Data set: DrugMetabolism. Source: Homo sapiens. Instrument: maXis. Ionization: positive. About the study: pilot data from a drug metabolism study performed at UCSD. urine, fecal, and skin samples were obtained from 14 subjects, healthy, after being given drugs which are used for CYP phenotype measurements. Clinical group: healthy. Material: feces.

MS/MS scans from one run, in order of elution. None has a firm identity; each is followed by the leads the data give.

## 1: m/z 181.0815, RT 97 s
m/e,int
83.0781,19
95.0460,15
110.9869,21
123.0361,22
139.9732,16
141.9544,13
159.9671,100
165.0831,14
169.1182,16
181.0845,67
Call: Likely inorganic or metal-containing ion. A better scan would help confirm this.

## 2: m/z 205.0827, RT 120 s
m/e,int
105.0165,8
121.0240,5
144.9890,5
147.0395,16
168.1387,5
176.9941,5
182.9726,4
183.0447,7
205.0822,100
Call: Best ion formula, uncertain: C10H14NaO3+. A better scan would help confirm this.

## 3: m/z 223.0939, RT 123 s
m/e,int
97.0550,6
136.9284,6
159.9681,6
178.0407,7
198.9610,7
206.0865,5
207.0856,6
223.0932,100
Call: Best ion formula, uncertain: C10H16NaO4+. A better scan would help confirm this.

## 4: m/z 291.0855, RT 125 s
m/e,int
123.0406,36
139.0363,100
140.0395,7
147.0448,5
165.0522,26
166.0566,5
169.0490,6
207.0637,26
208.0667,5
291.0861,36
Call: The ion is C15H15O6+. A better scan would help confirm this. Much of the strong signal is not assigned to this ion.

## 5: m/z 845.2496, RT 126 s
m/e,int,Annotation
139.0390,20,C7H7O3+
165.0544,9,C9H9O3+
223.0930,77,
224.0938,7,
225.1112,21,C12H17O4+
291.0870,100,C15H15O6+
292.0847,21,
293.0822,7,C18H13O4+
423.1292,29,
424.1203,14,
Call: Best ion formula, uncertain: C40H45O20+.
Chance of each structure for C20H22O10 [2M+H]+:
Oc1ccc(C2Oc3cc(OC4OCC(O)C(O)C4O)cc(O)c3CC2O)cc1O: 30%
OCC1OC(Oc2cc(O)c3c(c2)OC(c2ccc(O)c(O)c2)C(O)C3)C(O)C1O: 13%
other: 57%

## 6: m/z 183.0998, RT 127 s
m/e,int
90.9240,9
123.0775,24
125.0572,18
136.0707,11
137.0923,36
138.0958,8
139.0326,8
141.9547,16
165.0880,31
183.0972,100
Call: Mass differences fit H2O to 165.0880, C2H4O2 to 123.0775. Formula: undetermined. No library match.

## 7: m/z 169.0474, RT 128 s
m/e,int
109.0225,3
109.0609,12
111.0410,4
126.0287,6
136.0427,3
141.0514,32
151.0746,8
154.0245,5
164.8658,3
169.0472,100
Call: Best ion formula, uncertain: C8H9O4+. A better scan would help confirm this.

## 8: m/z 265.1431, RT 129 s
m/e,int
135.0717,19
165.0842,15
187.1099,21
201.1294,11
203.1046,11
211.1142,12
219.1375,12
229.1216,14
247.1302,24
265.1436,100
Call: The ion is C15H21O4+.

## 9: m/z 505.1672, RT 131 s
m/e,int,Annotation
137.0565,6,C6H10NaO2+
181.0459,6,C7H10NaO4+
203.0470,15,
293.0970,7,C13H18NaO6+
301.1461,5,C11H25O9+
325.1061,18,C17H18NaO5+
330.0103,5,
447.1472,5,
478.5714,6,
505.1649,100,precursor
Call: C23H30NaO11+; most likely C23H30O11 as [M+Na]+. No structure assigned. A better scan would help confirm this.
Chance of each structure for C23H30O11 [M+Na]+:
Hovetrichoside A, COc1cc(C(CO)C(OC2OC(CO)C(O)C(O)C2O)c2ccc(O)c(OC)c2)ccc1O: 10%
other: 90%

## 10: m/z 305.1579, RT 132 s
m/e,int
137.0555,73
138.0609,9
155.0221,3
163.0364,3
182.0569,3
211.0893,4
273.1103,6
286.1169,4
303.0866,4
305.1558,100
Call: Tentatively Hexaethylene glycol, OCCOCCOCCOCCOCCOCCO (C12H26O7, [M+Na]+). This ion alone may not settle the call.

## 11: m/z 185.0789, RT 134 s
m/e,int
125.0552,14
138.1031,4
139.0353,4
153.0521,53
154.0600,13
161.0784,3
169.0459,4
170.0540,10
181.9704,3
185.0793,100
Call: The ion is C9H13O4+. May be an in-source fragment.

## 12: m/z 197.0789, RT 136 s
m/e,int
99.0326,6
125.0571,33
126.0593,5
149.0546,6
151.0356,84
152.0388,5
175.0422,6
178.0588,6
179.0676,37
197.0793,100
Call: The ion is C10H13O4+. A better scan would help confirm this.

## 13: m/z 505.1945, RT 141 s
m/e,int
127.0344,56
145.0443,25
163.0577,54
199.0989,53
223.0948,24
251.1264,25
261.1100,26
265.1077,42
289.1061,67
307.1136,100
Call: Best ion formula, uncertain: C22H33O13+. A better scan would help confirm this.

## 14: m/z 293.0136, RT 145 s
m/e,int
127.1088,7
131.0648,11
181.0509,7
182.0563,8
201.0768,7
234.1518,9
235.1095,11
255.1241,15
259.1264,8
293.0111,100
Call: Best ion formula, uncertain: C9H10N4NaO2S2+. This ion alone may not settle the call.

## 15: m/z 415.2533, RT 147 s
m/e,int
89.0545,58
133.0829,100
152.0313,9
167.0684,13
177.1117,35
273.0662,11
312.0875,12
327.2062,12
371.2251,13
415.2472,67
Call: Best ion formula, uncertain: C18H39O10+. Much of the strong signal is not assigned to this ion.

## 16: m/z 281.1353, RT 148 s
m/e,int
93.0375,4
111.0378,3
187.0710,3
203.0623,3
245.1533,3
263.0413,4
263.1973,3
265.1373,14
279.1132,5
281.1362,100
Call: Best ion formula, uncertain: C15H21O5+. A better scan would help confirm this.

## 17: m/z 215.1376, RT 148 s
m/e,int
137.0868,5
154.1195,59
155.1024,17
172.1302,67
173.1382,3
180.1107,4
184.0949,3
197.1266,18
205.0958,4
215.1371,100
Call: The ion is C10H19N2O3+. A better scan would help confirm this. Much of the strong signal is not assigned to this ion.

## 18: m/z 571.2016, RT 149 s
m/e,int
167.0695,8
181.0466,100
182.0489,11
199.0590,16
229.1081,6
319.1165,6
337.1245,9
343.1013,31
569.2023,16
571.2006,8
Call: C26H35O14+; most likely C26H34O14 as [M+H]+. No structure assigned. Much of the strong signal is not assigned to this ion.

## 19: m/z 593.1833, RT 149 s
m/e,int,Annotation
181.0885,4,
251.0885,5,
283.1519,11,
309.1294,5,
337.1028,11,C18H18NaO5+
338.1093,3,
339.1730,5,
353.1600,3,C18H25O7+
590.1750,5,
593.1831,100,precursor
Call: C26H34NaO14+; most likely C26H34O14 as [M+Na]+. No structure assigned. This ion alone may not settle the call.

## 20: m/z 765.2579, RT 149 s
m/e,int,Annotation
127.0746,5,C7H11O2+
235.0929,5,C11H16NaO4+
365.1434,5,
433.1736,5,
444.1545,5,
539.1716,8,
581.1368,5,C22H29O18+
603.1981,10,C28H36NaO13+
622.1345,7,
765.2516,100,precursor
Call: [M+Na]+ of C34H46O18; probably Eleutheroside E, COc1cc(C2OCC3C(c4cc(OC)c(OC5OC(CO)C(O)C(O)C5O)c(OC)c4)OCC23)cc(OC)c1OC1OC(CO)C(O)C(O)C1O or a near isomer. A better scan would help confirm this.
Chance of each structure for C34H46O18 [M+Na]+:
Eleutheroside E, COc1cc(C2OCC3C(c4cc(OC)c(OC5OC(CO)C(O)C(O)C5O)c(OC)c4)OCC23)cc(OC)c1OC1OC(CO)C(O)C(O)C1O: 73%
COc1cc(C2OCC3C(c4cc(OC)c(OC5OC(CO)C(O)C(O)C5O)c(OC)c4)OCC23)cc(CO)c1OC1OC(CO)C(O)C(O)C1O: 6%
COc1cc(C2OCC3C(c4cc(OC)c(OC5OC(OC)C(O)C(O)C5O)c(OC)c4)OCC23)cc(OC)c1OC1OC(CO)C(O)C(O)C1O: 3%
COc1cc(C2OCC3C(c4ccc(OC)c(OC5OC(CO)C(O)C(O)C5O)c4OC)OCC23)cc(OC)c1OC1OC(CO)C(O)C(O)C1O: 3%
other: 15%

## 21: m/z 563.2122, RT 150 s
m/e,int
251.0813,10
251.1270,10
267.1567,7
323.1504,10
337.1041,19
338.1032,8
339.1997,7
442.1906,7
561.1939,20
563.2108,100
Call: Best ion formula, uncertain: C28H35O12+. A better scan would help confirm this.

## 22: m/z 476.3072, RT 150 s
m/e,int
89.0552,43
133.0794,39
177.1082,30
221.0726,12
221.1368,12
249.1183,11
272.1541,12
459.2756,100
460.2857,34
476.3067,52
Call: Best ion formula, uncertain: C20H46NO11+. A better scan would help confirm this.

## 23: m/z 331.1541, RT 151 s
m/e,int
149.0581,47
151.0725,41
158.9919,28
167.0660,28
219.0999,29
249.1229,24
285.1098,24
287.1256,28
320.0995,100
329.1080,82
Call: Best ion formula, uncertain: C19H23O5+. Much of the strong signal is not assigned to this ion.

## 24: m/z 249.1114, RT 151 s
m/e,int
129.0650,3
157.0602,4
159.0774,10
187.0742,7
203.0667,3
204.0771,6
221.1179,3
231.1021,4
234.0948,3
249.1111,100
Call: Best ion formula, uncertain: C14H17O4+.

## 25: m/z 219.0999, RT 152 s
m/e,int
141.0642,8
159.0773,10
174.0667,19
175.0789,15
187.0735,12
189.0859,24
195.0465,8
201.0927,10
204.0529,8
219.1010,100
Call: The ion is C13H15O3+. A better scan would help confirm this.

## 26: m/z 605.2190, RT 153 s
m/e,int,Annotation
181.0443,4,
211.0749,2,C14H11O2+
293.1359,4,
323.1643,3,C21H23O3+
365.1274,4,C11H25O13+
428.1776,4,
602.2142,4,
602.7217,4,
603.2098,4,
605.2197,100,precursor
Call: The ion is C28H38NaO13+. Class: Lignan glycosides. A better scan would help confirm this.

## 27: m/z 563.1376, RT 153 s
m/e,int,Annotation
151.0377,8,C8H7O3+
221.0570,5,
249.0745,6,
251.1312,5,
267.1516,6,
321.1356,8,
337.1050,15,
365.0853,16,
507.2464,5,
563.1373,100,precursor
Call: Best ion formula, uncertain: C24H28NaO14+. The call may need more than this one scan.
Chance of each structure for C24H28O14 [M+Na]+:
COc1cc(C(=O)OCC2OC(OC(=O)c3cc(OC)c(O)c(OC)c3)C(O)C(O)C2O)cc(OC)c1O: 19%
COc1cc(C(=O)OCC2OC(Oc3c(OC)cc(C(=O)O)cc3OC)C(O)C(O)C2O)cc(OC)c1O: 17%
other: 64%

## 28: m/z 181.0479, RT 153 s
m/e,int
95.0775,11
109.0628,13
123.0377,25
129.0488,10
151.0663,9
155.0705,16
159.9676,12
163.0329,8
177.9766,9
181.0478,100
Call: Best ion formula, uncertain: C9H9O4+. A better scan would help confirm this.

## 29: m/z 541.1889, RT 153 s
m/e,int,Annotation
181.0462,40,C7H10NaO4+
182.0493,8,
225.0765,10,C11H13O5+
225.1056,7,
267.1537,23,C13H24NaO4+
283.1497,13,
299.1519,7,
343.1051,9,
539.2625,13,
541.1896,100,precursor
Call: C23H34NaO13+; most likely C23H34O13 as [M+Na]+. No structure assigned. This ion alone may not settle the call.

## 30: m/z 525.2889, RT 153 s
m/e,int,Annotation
181.0461,12,
199.0547,1,
219.1016,3,C13H15O3+
265.1425,2,
267.1566,3,
268.1550,1,
281.1352,2,
283.1519,2,
343.1031,2,
525.2881,100,precursor
Call: Likely undecaethylene glycol, OCCOCCOCCOCCOCCOCCOCCOCCOCCOCCOCCO (C22H46O12, [M+Na]+). Class: Organooxygen compounds. This ion alone may not settle the call.

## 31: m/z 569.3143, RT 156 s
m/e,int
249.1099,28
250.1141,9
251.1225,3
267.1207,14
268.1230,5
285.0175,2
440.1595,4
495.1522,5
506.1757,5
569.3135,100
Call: Likely dodecaethylene glycol, OCCOCCOCCOCCOCCOCCOCCOCCOCCOCCOCCOCCO (C24H50O13, [M+Na]+). Class: Organooxygen compounds. This ion alone may not settle the call.

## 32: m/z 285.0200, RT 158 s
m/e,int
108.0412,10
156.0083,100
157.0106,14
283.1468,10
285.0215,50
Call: Tentatively Sulfaclozine, Nc1ccc(S(=O)(=O)Nc2cncc(Cl)n2)cc1 (C10H9ClN4O2S, [M+H]+). Class: Benzene and substituted derivatives. A better scan would help confirm this.
Chance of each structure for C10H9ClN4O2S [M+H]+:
Sulfaclozine, Nc1ccc(S(=O)(=O)Nc2cncc(Cl)n2)cc1: 52%
Sulfachloropyridazine, Nc1ccc(S(=O)(=O)Nc2ccc(Cl)nn2)cc1: 31%
other: 17%

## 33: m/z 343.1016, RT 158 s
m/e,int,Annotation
97.0268,8,C5H5O2+
109.0191,8,
163.0744,28,C10H11O2+
181.0474,100,C9H9O4+
182.0500,12,
199.0546,12,
283.1500,7,
325.0956,12,
326.0965,14,
341.1926,13,
Call: The ion is C15H19O9+. A better scan would help confirm this.
Chance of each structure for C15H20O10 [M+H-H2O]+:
COc1cc(C(=O)OCC2OC(O)C(O)C(O)C2O)cc(OC)c1O: 25%
Benzoic acid + 1O, 2MeO, O-Hex, COc1cc(C(=O)OC2OC(CO)C(O)C(O)C2O)cc(OC)c1O: 5%
other: 70%

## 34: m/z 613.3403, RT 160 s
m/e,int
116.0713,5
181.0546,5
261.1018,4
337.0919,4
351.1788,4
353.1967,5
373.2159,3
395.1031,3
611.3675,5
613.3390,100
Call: Best ion formula, uncertain: C26H54NaO14+. This ion alone may not settle the call.
